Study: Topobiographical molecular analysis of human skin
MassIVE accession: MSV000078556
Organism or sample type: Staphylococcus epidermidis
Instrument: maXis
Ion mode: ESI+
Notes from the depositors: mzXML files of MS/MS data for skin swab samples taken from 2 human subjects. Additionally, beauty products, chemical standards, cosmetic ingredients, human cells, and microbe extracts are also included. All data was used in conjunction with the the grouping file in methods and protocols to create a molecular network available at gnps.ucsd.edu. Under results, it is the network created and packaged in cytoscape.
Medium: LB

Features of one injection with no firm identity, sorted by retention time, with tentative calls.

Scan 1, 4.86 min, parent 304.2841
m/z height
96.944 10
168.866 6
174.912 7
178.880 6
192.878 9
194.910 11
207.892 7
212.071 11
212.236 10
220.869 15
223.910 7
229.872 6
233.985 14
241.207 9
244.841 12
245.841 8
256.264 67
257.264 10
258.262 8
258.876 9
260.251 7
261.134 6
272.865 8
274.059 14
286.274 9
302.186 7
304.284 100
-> Ion formula probably C17H38NO3+.

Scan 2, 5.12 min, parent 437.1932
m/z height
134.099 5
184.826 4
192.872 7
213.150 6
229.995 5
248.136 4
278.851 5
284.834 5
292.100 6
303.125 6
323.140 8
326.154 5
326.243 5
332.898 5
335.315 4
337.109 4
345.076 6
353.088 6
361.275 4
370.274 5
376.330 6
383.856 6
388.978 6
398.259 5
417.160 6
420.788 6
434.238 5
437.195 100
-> Ion formula probably C24H30NaO6+. Another ion of the same compound would help confirm this.

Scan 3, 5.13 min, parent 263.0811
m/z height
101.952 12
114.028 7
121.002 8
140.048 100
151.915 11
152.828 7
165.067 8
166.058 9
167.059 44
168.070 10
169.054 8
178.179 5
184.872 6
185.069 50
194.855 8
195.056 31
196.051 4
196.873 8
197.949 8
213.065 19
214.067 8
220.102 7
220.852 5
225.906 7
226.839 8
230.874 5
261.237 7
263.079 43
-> Tentatively furan-2-yl(9H-pyrido[3,4-b]indol-1-yl)methanone, O=C(c1ccco1)c1nccc2c1[nH]c1ccccc12 (C16H10N2O2, [M+H]+). This scan alone may not settle the call.
Annotated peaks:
263.079 C16H11N2O2+ precursor
213.065 C12H9N2O2+
195.056 C12H7N2O+
167.059 C11H7N2+
165.067 C13H9+
140.048 C10H6N+
Structure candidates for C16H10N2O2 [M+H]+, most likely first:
furan-2-yl(9H-pyrido[3,4-b]indol-1-yl)methanone, O=C(c1ccco1)c1nccc2c1[nH]c1ccccc12 0.60
furan-2-yl(pyrrolo[1,2-a]quinoxalin-4-yl)methanone, O=C(c1ccco1)c1nc2ccccc2n2cccc12 0.03
not listed 0.37

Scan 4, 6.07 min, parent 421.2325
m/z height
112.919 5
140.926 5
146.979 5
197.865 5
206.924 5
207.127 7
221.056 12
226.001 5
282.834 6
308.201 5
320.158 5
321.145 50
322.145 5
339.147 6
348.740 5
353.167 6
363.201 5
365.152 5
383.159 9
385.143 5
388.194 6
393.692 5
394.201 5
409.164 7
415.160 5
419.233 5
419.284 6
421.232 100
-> Tentatively Tri(butoxyethyl)phosphate, CCCCOCCOP(=O)(OCCOCCCC)OCCOCCCC (C18H39O7P, [M+Na]+).

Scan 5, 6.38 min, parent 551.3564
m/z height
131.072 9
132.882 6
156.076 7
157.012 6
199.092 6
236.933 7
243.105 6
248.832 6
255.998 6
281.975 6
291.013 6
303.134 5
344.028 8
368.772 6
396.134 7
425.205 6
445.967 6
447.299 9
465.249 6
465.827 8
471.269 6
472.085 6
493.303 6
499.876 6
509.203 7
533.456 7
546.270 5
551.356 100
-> Ion formula probably C29H52NaO8+. Another ion of the same compound would help confirm this.

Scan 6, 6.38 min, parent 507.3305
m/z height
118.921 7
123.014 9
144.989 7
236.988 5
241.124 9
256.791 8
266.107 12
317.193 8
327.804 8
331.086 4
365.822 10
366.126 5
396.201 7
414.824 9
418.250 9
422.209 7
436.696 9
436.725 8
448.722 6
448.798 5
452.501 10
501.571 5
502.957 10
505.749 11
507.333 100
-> Ion formula probably C27H48NaO7+. Another ion of the same compound would help confirm this.

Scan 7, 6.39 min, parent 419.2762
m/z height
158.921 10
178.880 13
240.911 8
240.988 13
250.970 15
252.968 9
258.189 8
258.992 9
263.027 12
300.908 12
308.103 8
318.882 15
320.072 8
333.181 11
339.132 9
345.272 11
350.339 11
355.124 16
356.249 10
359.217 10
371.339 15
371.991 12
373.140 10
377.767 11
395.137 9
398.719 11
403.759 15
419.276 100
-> Ion formula probably C23H40NaO5+. Another ion of the same compound would help confirm this. Some main peaks are unassigned, so the spectrum may be mixed.

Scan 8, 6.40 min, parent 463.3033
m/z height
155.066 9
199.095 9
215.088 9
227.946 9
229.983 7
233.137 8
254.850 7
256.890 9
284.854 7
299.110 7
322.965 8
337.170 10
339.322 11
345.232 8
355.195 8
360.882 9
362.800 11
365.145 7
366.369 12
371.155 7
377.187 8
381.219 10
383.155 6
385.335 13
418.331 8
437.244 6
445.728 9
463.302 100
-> The ion is C25H44NaO6+. Another ion of the same compound would help confirm this.

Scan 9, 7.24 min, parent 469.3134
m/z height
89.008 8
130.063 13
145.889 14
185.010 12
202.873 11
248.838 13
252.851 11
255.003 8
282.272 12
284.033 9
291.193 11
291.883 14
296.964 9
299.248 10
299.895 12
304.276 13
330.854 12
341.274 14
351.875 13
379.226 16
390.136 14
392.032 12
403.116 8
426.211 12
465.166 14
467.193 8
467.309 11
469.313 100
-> Ion formula probably C24H46NaO7+. Another ion of the same compound would help confirm this. Some main peaks are unassigned, so the spectrum may be mixed.

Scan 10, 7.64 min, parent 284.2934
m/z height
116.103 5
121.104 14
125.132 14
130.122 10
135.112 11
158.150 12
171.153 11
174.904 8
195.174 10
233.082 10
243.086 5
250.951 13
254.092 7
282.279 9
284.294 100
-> Ion formula probably C18H38NO+. This scan alone may not settle the call.

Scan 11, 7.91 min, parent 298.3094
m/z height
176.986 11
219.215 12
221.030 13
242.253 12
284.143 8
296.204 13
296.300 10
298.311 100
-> Ion formula probably C19H40NO+. Possibly formed in the source.

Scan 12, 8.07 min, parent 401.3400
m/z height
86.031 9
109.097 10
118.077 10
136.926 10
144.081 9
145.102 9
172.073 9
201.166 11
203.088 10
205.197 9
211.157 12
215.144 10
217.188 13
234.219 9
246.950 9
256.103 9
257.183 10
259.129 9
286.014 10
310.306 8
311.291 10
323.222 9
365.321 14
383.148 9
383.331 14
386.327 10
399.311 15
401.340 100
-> Ion formula probably C27H45O2+.

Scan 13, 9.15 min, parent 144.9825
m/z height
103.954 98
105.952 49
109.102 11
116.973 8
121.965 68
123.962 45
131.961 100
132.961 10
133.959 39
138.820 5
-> Likely inorganic or metal-containing ion.

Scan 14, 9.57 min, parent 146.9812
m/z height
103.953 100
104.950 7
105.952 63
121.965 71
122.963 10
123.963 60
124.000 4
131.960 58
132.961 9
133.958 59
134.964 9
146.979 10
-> Likely inorganic or metal-containing ion.

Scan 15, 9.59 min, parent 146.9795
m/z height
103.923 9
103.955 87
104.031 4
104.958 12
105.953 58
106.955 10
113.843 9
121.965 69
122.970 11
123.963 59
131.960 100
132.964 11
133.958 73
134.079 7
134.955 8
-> Likely inorganic or metal-containing ion.
